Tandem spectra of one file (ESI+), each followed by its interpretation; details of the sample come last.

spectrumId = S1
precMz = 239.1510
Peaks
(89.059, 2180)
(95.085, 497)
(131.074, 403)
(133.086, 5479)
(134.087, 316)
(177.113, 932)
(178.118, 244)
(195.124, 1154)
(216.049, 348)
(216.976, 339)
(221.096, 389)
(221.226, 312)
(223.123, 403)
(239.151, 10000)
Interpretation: [M+H]+ of C10H22O6, probably pentaethylene glycol, OCCOCCOCCOCCOCCO. Likely class: Organooxygen compounds. Estimated probability 0.90. It comes off at 1.4 min.
Fragment ions: 89.059 C4H9O2+ (piece *CCOCCO); 95.085 C7H11+; 133.086 C6H13O3+ (piece *CCOCCOCCO); 177.113 C8H17O4+ (piece *CCOCCOCCOCCO); 195.124 C8H19O5+ (C2H4O lost); 239.151 C10H23O6+ (precursor)
Candidates for C10H22O6 [M+H]+, with the chance of each: pentaethylene glycol, OCCOCCOCCOCCOCCO 0.90; other 0.10

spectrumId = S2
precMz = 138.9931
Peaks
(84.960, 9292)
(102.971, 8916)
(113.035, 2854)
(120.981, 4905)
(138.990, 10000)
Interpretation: Reads as calcium adduct ion (CaCH7O5+). Estimated probability 0.79. It comes off at 1.2 min.

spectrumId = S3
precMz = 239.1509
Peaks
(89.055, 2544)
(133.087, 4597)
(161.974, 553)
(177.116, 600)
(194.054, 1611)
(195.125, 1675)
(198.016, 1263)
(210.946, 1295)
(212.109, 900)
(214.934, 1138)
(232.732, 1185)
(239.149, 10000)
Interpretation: Ion formula C10H23O6+; adduct and structure open. A better scan would help confirm this. It comes off at 1.3 min.

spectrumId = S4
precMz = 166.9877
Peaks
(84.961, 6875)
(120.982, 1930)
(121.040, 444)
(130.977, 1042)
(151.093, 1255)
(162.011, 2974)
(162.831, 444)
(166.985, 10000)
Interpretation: Reads as inorganic or metal-containing ion. A better scan would help confirm this. Estimated probability 0.71. It comes off at 1.2 min.

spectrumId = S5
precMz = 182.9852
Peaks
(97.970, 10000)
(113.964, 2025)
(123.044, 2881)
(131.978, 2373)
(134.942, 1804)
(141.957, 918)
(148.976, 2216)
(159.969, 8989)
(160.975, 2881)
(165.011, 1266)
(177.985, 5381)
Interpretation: Reads as inorganic or metal-containing ion. Estimated probability 0.80. It comes off at 1.2 min.

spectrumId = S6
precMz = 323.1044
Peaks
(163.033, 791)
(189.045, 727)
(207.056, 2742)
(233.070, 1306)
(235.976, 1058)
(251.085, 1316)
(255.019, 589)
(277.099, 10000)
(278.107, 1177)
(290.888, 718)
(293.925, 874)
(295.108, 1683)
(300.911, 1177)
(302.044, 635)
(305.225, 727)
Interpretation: Ion formula probably C18H15N2O4+. A better scan would help confirm this. Estimated probability 0.74. It comes off at 1.4 min.
Fragment ions: 207.056 C13H7N2O+; 233.070 C15H9N2O+ (C3H6O3 lost); 277.099 C17H13N2O2+ (CH2O2 lost); 295.108 C17H15N2O3+ (CO lost)
Candidates for C18H14N2O4 [M+H]+, with the chance of each: CC(C(=O)O)N1C(=O)c2ccccc2N2C(=O)c3ccccc3C21 (in silico) 0.12; other 0.88

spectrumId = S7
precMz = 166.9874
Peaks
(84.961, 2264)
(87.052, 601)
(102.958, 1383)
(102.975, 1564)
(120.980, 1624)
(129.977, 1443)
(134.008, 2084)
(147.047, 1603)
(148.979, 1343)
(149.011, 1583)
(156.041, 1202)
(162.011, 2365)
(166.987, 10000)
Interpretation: Reads as inorganic or metal-containing ion. A better scan would help confirm this. Estimated probability 0.75. It comes off at 1.3 min.

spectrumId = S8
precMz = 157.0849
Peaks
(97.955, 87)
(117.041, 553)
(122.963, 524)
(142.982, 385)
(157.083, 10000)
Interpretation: Ion formula probably C6H14NaO3+. A better scan would help confirm this. It comes off at 1.4 min.

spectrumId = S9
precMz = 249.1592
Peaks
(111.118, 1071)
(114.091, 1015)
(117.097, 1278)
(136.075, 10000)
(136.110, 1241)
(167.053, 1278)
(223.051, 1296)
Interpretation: Ion formula probably C12H22N2NaO2+. This ion alone may not settle the call. Estimated probability 0.88. It comes off at 1.3 min.
Fragment ions: 111.118 C8H15+; 114.091 C6H12NO+; 136.110 C7H15NNa+

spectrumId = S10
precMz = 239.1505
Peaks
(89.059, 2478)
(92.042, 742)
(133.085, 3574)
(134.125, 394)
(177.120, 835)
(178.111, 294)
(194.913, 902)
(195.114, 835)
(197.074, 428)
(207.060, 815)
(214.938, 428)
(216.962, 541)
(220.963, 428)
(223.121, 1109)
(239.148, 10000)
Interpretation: Ion formula C10H23O6+; adduct and structure open. A better scan would help confirm this. It comes off at 1.3 min.

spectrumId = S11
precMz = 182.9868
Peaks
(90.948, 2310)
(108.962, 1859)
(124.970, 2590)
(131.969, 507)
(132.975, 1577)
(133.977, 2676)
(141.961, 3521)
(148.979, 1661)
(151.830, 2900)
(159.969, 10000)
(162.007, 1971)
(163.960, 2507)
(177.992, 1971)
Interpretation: Ion formula probably C9H4NaOS+. A better scan would help confirm this. Much of the strong signal is not assigned to this ion. It comes off at 1.2 min.

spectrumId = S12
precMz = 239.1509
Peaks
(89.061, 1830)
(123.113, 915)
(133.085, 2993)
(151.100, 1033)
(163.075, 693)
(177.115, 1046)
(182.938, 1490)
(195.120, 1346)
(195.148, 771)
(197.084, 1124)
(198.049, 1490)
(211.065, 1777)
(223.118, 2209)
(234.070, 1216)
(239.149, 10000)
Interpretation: Tentatively pentaethylene glycol, OCCOCCOCCOCCOCCO (C10H22O6, [M+H]+). It comes off at 1.3 min.

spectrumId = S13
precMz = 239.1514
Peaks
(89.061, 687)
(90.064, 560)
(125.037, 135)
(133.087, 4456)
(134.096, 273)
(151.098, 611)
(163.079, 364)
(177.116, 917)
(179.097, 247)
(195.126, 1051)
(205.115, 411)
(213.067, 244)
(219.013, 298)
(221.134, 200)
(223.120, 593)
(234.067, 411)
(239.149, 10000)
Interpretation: [M+H]+ of C10H22O6, probably pentaethylene glycol, OCCOCCOCCOCCOCCO. A better scan would help confirm this. Estimated probability 0.71. It comes off at 1.4 min.
Fragment ions: 89.061 C4H9O2+ (piece *CCOCCO); 133.087 C6H13O3+ (piece *CCOCCOCCO); 151.098 C6H15O4+ (piece *OCCOCCOCCO); 223.120 C9H19O6+ (CH4 lost); 239.149 C10H23O6+ (precursor)
Candidates for C10H22O6 [M+H]+, with the chance of each: pentaethylene glycol, OCCOCCOCCOCCOCCO 0.71; other 0.29

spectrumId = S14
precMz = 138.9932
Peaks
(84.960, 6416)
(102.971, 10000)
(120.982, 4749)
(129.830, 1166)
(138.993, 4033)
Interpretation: Reads as calcium adduct ion (CaCH7O5+). Estimated probability 0.79. It comes off at 1.2 min.

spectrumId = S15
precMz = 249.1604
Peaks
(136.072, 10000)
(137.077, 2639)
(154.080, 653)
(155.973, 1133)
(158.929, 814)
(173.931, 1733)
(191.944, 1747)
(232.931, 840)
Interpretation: Ion formula probably C12H22N2NaO2+. This ion alone may not settle the call. Estimated probability 0.79. It comes off at 1.3 min.
Fragment ions: 136.072 C6H11NNaO+

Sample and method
Source: Homo sapiens
Instrument: maXis
This injection: method: C18 reverse phase, ESI positive, maXis; clinical group: healthy; extract: ethanol-water 1:1; material: facial skin swab
Dataset: Shiseido skin samples
